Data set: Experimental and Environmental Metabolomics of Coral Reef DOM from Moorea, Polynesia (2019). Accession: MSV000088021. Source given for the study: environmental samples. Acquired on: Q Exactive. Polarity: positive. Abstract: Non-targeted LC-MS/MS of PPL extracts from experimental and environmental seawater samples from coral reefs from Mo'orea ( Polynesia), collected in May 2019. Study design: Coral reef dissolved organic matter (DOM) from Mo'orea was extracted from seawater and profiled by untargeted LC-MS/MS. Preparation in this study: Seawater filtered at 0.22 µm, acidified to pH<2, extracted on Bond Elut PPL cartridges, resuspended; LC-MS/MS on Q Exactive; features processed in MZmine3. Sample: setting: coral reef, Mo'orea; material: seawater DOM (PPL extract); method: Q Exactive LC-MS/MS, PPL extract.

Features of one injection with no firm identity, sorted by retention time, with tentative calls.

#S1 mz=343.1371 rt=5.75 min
(83.0857 61) C6H11+, (205.1226 170) C13H17O2+, (233.1175 116), (249.1488 58), (251.1280 100) C14H19O4+, (261.1853 66), (267.1595 57), (289.1798 63), (307.1903 78), (343.1367 999) precursor
Interpretation: Tentative composition C14H24NaO8+. This scan alone may not settle the call.

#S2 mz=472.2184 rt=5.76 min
(313.1441 482) C19H21O4+, (341.1389 427) C20H21O5+, (359.1494 551) C20H23O6+, (373.1653 656) C21H25O6+, (377.1608 456) C20H25O7+, (391.1761 655) C21H27O7+, (401.1549 447), (405.1574 416), (419.1708 955) C22H27O8+, (437.1874 999)
Interpretation: Likely formula C22H30O10 ([M+NH4]+, ion C22H34NO10+).

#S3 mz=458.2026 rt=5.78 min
(101.0598 407) C5H9O2+, (317.1389 387) C18H21O5+, (331.1548 383) C19H23O5+, (345.1335 514) C19H21O6+, (359.1493 460) C20H23O6+, (363.1444 504) C19H23O7+, (377.1598 629) C20H25O7+, (391.1368 469), (405.1542 753) C21H25O8+, (423.1629 999)
Interpretation: Likely formula C21H28O10 ([M+NH4]+, ion C21H32NO10+).

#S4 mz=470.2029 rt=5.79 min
(329.1386 322) C19H21O5+, (357.1335 424) C20H21O6+, (371.1490 433) C21H23O6+, (375.1447 372) C20H23O7+, (389.1600 556) C21H25O7+, (407.1719 360), (417.1545 629) C22H25O8+, (417.1943 433), (435.1611 999), (453.1748 455) C22H29O10+
Interpretation: The ion is C22H32NO10+.

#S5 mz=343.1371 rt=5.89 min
(137.1327 53) C10H17+, (165.0913 130) C10H13O2+, (179.1069 43) C11H15O2+, (193.0862 93) C11H13O3+, (205.1226 61) C13H17O2+, (211.0966 100) C11H15O4+, (251.1283 58) C14H19O4+, (271.0793 264) C10H16NaO7+, (297.1310 109) C13H22NaO6+, (343.1368 999) precursor
Interpretation: Tentative composition C14H24NaO8+.

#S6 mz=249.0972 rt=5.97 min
(111.0078 81) C5H3O3+, (129.0184 999) C5H5O4+, (139.0028 339), (147.0290 101) C5H7O5+, (157.0134 435), (185.0812 124) C9H13O4+
Interpretation: [M+H]+ of C10H16O7; a weak lead is 2-(2-butoxy-2-oxoethyl)-2-hydroxybutanedioic acid, CCCCOC(=O)CC(O)(CC(=O)O)C(=O)O or something close to it. Likely class: Carboxylic acids and derivatives.
Ranked candidates for C10H16O7 [M+H]+: 2-(2-butoxy-2-oxoethyl)-2-hydroxybutanedioic acid, CCCCOC(=O)CC(O)(CC(=O)O)C(=O)O, p=0.46 | something else, p=0.54

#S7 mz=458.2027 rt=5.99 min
(317.1388 403) C18H21O5+, (345.1336 424) C19H21O6+, (359.1494 409) C20H23O6+, (363.1444 490) C19H23O7+, (377.1603 625) C20H25O7+, (391.1362 524), (395.1727 376), (405.1541 590) C21H25O8+, (409.1480 442), (423.1625 999)
Interpretation: Likely formula C21H28O10 ([M+NH4]+, ion C21H32NO10+).

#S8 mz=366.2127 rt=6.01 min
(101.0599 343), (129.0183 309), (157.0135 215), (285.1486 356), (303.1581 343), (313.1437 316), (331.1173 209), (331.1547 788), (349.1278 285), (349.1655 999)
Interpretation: Tentative composition C16H32NO8+. Another ion of the same compound would help confirm this. Some main peaks are unassigned, so the spectrum may be mixed.

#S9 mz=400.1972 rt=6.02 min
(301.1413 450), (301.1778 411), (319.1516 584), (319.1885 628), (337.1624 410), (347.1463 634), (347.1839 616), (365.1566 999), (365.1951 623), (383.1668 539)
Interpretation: The ion is C19H30NO8+. This scan alone may not settle the call.

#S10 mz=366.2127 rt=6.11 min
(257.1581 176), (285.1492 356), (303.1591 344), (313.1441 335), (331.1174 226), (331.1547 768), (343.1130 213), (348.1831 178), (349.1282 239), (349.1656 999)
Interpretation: Tentative composition C16H32NO8+. Another ion of the same compound would help confirm this. Some main peaks are unassigned, so the spectrum may be mixed.

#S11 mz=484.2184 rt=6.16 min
(99.0442 986) C5H7O2+, (371.1492 429) C21H23O6+, (385.1647 444) C22H25O6+, (389.1601 357) C21H25O7+, (403.1750 504) C22H27O7+, (417.1552 361) C22H25O8+, (421.1902 363), (431.1633 557), (449.1793 999), (467.1958 365)
Interpretation: The ion is C23H34NO10+.

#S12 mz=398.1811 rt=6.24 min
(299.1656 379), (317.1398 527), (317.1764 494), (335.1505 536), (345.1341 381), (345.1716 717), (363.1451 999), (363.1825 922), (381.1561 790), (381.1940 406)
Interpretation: Likely formula C19H24O8 ([M+NH4]+, ion C19H28NO8+).

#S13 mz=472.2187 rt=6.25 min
(89.0599 692) C4H9O2+, (101.0599 999) C5H9O2+, (117.0548 957) C5H9O3+, (133.0861 456) C6H13O3+, (359.1495 447) C20H23O6+, (377.1605 422) C20H25O7+, (391.1782 420), (405.1540 407) C21H25O8+, (419.1662 566), (437.1831 744)
Interpretation: Likely formula C22H30O10 ([M+NH4]+, ion C22H34NO10+).

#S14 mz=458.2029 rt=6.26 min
(345.1339 588) C19H21O6+, (359.1497 425) C20H23O6+, (363.1444 628) C19H23O7+, (377.1602 669) C20H25O7+, (391.1390 543) C20H23O8+, (395.1707 449) C20H27O8+, (405.1541 633) C21H25O8+, (405.1928 535), (409.1465 457), (423.1597 999)
Interpretation: Likely formula C21H28O10 ([M+NH4]+, ion C21H32NO10+).

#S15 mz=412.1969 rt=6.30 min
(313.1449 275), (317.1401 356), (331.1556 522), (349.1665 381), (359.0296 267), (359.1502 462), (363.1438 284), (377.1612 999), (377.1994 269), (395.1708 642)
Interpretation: Likely formula C20H26O8 ([M+NH4]+, ion C20H30NO8+).

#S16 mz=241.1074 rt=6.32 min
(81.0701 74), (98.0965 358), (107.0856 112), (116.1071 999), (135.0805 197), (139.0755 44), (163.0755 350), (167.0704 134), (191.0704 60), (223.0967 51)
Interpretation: The ion is C12H17O5+. Another ion of the same compound would help confirm this. Some main peaks are unassigned, so the spectrum may be mixed.

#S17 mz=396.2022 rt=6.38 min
(87.0443 999) C4H7O2+, (183.0291 52) C8H7O5+, (257.1010 83), (315.1590 91) C19H23O4+, (333.1700 68) C19H25O5+, (343.1520 97), (361.1271 46), (361.1648 177) C20H25O6+, (379.1368 58), (379.1757 140) C20H27O7+
Interpretation: Likely formula C20H26O7 ([M+NH4]+, ion C20H30NO7+). This scan alone may not settle the call.

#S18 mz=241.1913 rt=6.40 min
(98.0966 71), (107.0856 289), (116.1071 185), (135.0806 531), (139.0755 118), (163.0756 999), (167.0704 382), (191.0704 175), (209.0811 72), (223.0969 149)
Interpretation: Likely formula C13H24N2O2 ([M+H]+, ion C13H25N2O2+). Some main peaks are unassigned, so the spectrum may be mixed.

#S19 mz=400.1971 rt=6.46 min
(204.1751 438) C14H22N+, (287.1274 392) C17H19O4+, (305.1381 402) C17H21O5+, (319.1538 550) C18H23O5+, (337.1644 431) C18H25O6+, (347.1483 569), (347.1856 369), (351.1435 403) C18H23O7+, (365.1589 999), (383.1695 424) C19H27O8+
Interpretation: The ion is C19H30NO8+.

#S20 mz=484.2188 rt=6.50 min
(99.0442 506) C5H7O2+, (371.1475 498), (385.1643 411) C22H25O6+, (389.1588 518), (403.1736 618), (421.1879 380), (431.1609 616), (431.2214 409), (449.1764 999), (467.1909 538) C23H31O10+
Interpretation: Likely formula C23H30O10 ([M+NH4]+, ion C23H34NO10+).

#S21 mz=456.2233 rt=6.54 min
(315.1595 350) C19H23O4+, (329.1753 356) C20H25O4+, (343.1548 526) C20H23O5+, (357.1703 563) C21H25O5+, (361.1656 493) C20H25O6+, (375.1810 582) C21H27O6+, (389.1616 518), (403.1752 828) C22H27O7+, (421.1897 999), (439.2067 393)
Interpretation: Likely formula C22H30O9 ([M+NH4]+, ion C22H34NO9+).

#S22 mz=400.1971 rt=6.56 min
(109.1013 432) C8H13+, (117.0548 457) C5H9O3+, (305.1378 447), (319.1534 590) C18H23O5+, (333.1326 428), (337.1642 528) C18H25O6+, (347.1480 528), (351.1435 417) C18H23O7+, (365.1588 999), (383.1700 546) C19H27O8+
Interpretation: The ion is C19H30NO8+.

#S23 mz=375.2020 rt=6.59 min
(111.0079 67) C5H3O3+, (127.1119 64) C8H15O+, (129.0184 999) C5H5O4+, (139.0029 340), (157.0135 657) C6H5O5+, (183.0656 141) C9H11O4+, (185.0813 404) C9H13O4+, (203.0916 52) C9H15O5+, (211.0605 192), (357.1930 253)
Interpretation: Likely formula C18H30O8 ([M+H]+, ion C18H31O8+). Likely class: Carboxylic acids and derivatives.

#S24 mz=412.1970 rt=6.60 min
(129.0184 999) C5H5O4+, (130.0218 397), (131.0228 408), (185.0817 492) C9H13O4+, (186.0845 373), (187.0869 348), (331.1545 372) C19H23O5+, (359.1902 357), (377.1598 763) C20H25O7+, (395.1705 501) C20H27O8+
Interpretation: Likely formula C20H26O8 ([M+NH4]+, ion C20H30NO8+).
Ranked candidates for C20H26O8 [M+NH4]+: COC(=O)C(C)C1OC(=O)C=C2C1C(O)C1OC(=O)C3(C)CCC(O)C2(C)C13, p=0.11 | Glaucarubolone, CC1=CC(=O)C(O)C2(C)C1CC1OC(=O)C(O)C3C(C)C(O)C4(O)OCC13C42, p=0.04 | something else, p=0.85

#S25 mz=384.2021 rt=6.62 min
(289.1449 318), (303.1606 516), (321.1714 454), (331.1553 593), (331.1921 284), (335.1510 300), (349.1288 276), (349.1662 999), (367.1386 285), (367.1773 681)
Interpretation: Likely formula C19H26O7 ([M+NH4]+, ion C19H30NO7+).

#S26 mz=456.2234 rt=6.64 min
(343.1544 500) C20H23O5+, (357.1700 429) C21H25O5+, (361.1653 501) C20H25O6+, (375.1811 550) C21H27O6+, (389.1621 451), (393.1981 363), (403.1736 704), (407.1751 431), (421.1889 999), (439.2063 334)
Interpretation: Likely formula C22H30O9 ([M+NH4]+, ion C22H34NO9+). This scan alone may not settle the call.

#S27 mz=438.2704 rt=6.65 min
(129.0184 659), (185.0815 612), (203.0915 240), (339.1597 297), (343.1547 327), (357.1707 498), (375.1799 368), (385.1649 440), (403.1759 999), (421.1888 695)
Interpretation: Likely formula C20H36O9 ([M+NH4]+, ion C20H40NO9+). Some main peaks are unassigned, so the spectrum may be mixed.

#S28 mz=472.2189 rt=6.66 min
(89.0600 534) C4H9O2+, (117.0913 536) C6H13O2+, (149.0966 483) C10H13O+, (359.1494 699) C20H23O6+, (377.1609 567) C20H25O7+, (391.1762 628) C21H27O7+, (405.1510 598), (419.1630 744), (423.1635 522), (437.1785 999)
Interpretation: The ion is C22H34NO10+.

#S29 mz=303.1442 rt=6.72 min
(99.0442 999) C5H7O2+, (100.0474 431), (129.0183 87) C5H5O4+, (185.0810 30), (244.1627 106)
Interpretation: The ion is C14H23O7+. This scan alone may not settle the call.

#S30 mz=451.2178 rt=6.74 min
(89.0599 223) C4H9O2+, (115.0755 612) C6H11O2+, (117.0548 203) C5H9O3+, (129.0184 999) C5H5O4+, (131.0704 615) C6H11O3+, (133.0862 135) C6H13O3+, (139.0029 189), (157.0135 325) C6H5O5+, (185.0813 413) C9H13O4+, (434.1855 119)
Interpretation: Likely formula C20H34O11 ([M+H]+, ion C20H35O11+).

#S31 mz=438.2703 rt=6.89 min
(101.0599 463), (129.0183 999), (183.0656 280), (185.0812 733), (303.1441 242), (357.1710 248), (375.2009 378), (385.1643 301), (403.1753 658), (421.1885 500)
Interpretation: Likely formula C20H36O9 ([M+NH4]+, ion C20H40NO9+). Some main peaks are unassigned, so the spectrum may be mixed.

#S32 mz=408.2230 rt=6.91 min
(89.0599 223) C4H9O2+, (111.0078 49) C5H3O3+, (129.0183 999) C5H5O4+, (185.0811 690) C9H13O4+, (199.0600 34), (203.0915 138) C9H15O5+, (273.1334 53) C13H21O6+, (373.1652 52), (391.1750 56)
Interpretation: [M+NH4]+ of C18H30O9; a weak lead is CCCCOC(=O)CC(O)(CC(=O)OCCCC)C(=O)OCC(=O)OCC or something close to it.

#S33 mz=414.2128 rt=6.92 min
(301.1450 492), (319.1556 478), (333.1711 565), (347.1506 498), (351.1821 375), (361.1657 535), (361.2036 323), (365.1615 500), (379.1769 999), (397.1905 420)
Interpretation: Likely formula C20H28O8 ([M+NH4]+, ion C20H32NO8+).

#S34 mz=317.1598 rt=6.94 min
(111.0078 40) C5H3O3+, (115.0755 538) C6H11O2+, (129.0183 999) C5H5O4+, (185.0811 132) C9H13O4+
Interpretation: Tentative composition C15H25O7+.
